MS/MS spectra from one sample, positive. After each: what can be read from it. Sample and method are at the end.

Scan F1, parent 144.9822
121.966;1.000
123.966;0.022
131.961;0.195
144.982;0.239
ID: Likely inorganic or metal-containing ion. (p = 0.80). Retention time: 10.4 min.

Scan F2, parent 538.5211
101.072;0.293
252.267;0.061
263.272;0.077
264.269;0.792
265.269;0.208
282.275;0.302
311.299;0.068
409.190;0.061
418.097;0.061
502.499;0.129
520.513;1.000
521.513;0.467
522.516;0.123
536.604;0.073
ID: The ion is C34H68NO3+. A better scan would help confirm this. Retention time: 9.9 min.

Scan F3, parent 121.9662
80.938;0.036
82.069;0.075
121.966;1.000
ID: Likely inorganic or metal-containing ion. A better scan would help confirm this. (p = 0.53). Retention time: 9.8 min.

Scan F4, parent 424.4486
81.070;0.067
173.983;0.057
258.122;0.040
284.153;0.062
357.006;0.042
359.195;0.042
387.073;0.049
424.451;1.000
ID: Tentative composition C28H58NO+. A better scan would help confirm this. Retention time: 10.0 min.

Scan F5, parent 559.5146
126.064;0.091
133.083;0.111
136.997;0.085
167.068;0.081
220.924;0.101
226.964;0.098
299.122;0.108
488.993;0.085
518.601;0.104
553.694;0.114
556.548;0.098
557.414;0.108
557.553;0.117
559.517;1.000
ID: Tentative composition C34H68N2NaO2+. Another ion of the same compound would help confirm this. Retention time: 10.5 min.

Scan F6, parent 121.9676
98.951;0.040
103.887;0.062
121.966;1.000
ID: Likely inorganic or metal-containing ion. A better scan would help confirm this. (p = 0.67). Retention time: 10.3 min.

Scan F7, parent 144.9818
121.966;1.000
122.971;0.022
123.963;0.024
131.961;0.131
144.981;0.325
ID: Likely inorganic or metal-containing ion. (p = 0.80). Retention time: 10.5 min.

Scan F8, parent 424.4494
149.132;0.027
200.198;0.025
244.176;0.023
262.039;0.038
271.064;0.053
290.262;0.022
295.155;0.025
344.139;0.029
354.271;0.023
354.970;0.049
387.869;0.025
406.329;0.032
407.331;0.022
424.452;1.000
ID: Tentative composition C28H58NO+. A better scan would help confirm this. Retention time: 10.0 min.

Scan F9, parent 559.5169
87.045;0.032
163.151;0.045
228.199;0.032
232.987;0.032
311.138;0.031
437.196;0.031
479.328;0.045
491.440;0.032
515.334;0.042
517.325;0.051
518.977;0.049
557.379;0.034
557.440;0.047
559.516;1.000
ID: Tentative composition C34H68N2NaO2+. Another ion of the same compound would help confirm this. Retention time: 10.5 min.

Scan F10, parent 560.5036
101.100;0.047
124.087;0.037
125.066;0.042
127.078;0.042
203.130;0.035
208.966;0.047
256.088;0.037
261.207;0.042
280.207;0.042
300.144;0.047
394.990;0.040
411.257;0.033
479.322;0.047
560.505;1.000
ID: The ion is C36H66NO3+. A better scan would help confirm this. Retention time: 9.9 min.

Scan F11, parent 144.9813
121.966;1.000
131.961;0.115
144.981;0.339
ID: Likely inorganic or metal-containing ion. (p = 0.80). Retention time: 10.3 min.

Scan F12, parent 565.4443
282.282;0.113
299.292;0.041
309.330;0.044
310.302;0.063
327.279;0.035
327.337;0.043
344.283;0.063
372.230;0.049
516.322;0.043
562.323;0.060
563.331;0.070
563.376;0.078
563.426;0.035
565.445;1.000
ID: Tentative composition C32H62NaO6+. Another ion of the same compound would help confirm this. Retention time: 9.8 min.

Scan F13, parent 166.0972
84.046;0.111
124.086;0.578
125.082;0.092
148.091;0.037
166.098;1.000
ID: Ion C8H12N3O+, likely [M+H]+ of C8H11N3O; structure open. A better scan would help confirm this. (p = 0.73). Retention time: 9.8 min.
Structure candidates for C8H11N3O [M+H]+, most likely first: N-(2,5-dimethylpyrimidin-4-yl)acetamide, CC(=O)Nc1nc(C)ncc1C (in silico): 0.06; N-(2,6-dimethylpyrimidin-4-yl)acetamide, CC(=O)Nc1cc(C)nc(C)n1 (in silico): 0.04; N-(4,6-dimethylpyrimidin-2-yl)acetamide, CC(=O)Nc1nc(C)cc(C)n1: 0.04; none of these: 0.86
Assigned peaks: 124.086 = C6H10N3+ (C2H2O lost); 166.098 = precursor

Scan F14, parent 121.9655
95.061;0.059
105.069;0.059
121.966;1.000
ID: Likely inorganic or metal-containing ion. A better scan would help confirm this. (p = 0.54). Retention time: 10.0 min.

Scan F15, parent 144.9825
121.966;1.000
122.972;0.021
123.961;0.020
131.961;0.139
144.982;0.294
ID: Tentative composition C2H7ClO3P+. A better scan would help confirm this. Some main peaks are unassigned, so the spectrum may be mixed. Retention time: 10.4 min.

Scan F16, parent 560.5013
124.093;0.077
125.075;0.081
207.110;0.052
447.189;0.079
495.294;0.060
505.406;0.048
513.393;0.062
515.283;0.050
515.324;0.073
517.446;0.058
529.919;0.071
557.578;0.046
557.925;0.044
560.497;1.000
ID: Tentative composition C36H66NO3+. A better scan would help confirm this. Retention time: 10.0 min.

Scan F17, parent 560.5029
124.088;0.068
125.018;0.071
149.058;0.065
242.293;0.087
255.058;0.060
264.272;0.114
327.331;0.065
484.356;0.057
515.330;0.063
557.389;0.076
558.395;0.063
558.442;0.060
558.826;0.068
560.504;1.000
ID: Tentative composition C36H66NO3+. A better scan would help confirm this. Retention time: 10.0 min.

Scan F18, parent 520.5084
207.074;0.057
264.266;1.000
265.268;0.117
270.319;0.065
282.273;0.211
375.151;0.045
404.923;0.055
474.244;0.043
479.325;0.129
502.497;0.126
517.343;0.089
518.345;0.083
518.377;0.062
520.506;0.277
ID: The ion is C34H66NO2+. Class: Sphingolipids. A better scan would help confirm this. (p = 0.98). Retention time: 10.0 min.
Assigned peaks: 264.266 = C18H34N+; 502.497 = C34H64NO+ (H2O lost); 520.506 = precursor

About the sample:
Source: Homo sapiens
Instrument: maXis
Study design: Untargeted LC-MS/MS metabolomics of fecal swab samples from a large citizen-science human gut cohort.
Clinical group: unhealthy (not otherwise specified)
Extract: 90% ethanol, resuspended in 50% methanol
Material: feces
Dataset: AmericanGut3K dataset
